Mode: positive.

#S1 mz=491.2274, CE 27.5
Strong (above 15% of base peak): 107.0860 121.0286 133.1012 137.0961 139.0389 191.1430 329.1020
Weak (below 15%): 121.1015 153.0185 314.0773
Main product ions: 329.1020 C18H17O6+, 191.1430 C13H19O+, 139.0389 C7H7O3+, 137.0961 C9H13O+, 133.1012 C10H13+, 121.0286 C7H5O2+. C26H35O9+; most likely C26H34O9 as [M+H]+. No structure assigned. Likely class: Fatty Acyls. (p = 0.82).
Ranked candidates for C26H34O9 [M+H]+: CC1=CC(=O)CC(C)(C)C1C=CC(C)OC1OC(COC(=O)c2ccc(O)cc2)C(O)C(O)C1O (in silico), p=0.15 | not listed, p=0.85

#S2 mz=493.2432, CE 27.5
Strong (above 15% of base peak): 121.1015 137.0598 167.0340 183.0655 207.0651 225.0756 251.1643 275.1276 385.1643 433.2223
Precursor loses C2H4O2 to 433.2223. Ion formula probably C26H37O9+. (p = 0.84).

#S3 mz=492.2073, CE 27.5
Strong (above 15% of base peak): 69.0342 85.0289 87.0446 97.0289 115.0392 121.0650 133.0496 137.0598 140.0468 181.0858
[M+NH4]+ of C21H30O12; a weak lead is C=CCc1cc(OC)c(O)c(OC2OC(COC3OCC(O)(CO)C3O)C(O)C(O)C2O)c1 or something close to it. Likely class: Organooxygen compounds. (p = 0.52).

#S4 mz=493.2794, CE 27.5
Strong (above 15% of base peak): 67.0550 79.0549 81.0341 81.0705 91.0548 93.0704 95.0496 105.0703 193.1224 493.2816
Main product ions: 91.0548 C7H7+, 81.0341 C5H5O+, 79.0549 C6H7+, 67.0550 C5H7+. Ion formula probably C27H41O8+. (p = 0.81).

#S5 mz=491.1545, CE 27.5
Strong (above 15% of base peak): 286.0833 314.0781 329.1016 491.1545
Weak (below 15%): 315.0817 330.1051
Precursor loses C6H10O5 to 329.1016. C24H27O11+; most likely C24H26O11 as [M+H]+. No structure assigned. Likely class: Flavonoids. (p = 0.81).

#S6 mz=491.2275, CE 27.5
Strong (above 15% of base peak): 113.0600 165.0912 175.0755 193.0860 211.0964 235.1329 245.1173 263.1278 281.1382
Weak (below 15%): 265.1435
Assigned ions: 281.1382 C15H21O5+, 211.0964 C11H15O4+. Ion formula probably C26H35O9+. (p = 0.83).

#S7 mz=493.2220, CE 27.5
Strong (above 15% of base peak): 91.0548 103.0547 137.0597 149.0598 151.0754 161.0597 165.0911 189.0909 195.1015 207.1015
Main product ions: 161.0597 C10H9O2+, 151.0754 C9H11O2+, 137.0597 C8H9O2+. Ion formula probably C29H33O7+. (p = 0.83).

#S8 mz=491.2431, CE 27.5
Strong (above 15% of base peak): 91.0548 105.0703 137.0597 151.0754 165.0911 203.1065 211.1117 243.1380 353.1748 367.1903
Assigned ions: 151.0754 C9H11O2+, 137.0597 C8H9O2+. C30H35O6+; most likely C30H34O6 as [M+H]+. No structure assigned. (p = 0.79).

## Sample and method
Study organism: Callistemon rigidus
MS platform: Q Exactive
Project: Reference metabolome of Callistemon rigidus, several tissues, redundant spectra removed
